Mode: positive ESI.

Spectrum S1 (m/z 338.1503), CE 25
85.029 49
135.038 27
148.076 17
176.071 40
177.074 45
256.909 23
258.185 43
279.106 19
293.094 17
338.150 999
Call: Precursor loses C2H7N to 293.094, HPO3 to 258.185. Small ions: 85.029 C4H5O2+.

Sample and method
Organism listed for the study: Homo sapiens
Dataset: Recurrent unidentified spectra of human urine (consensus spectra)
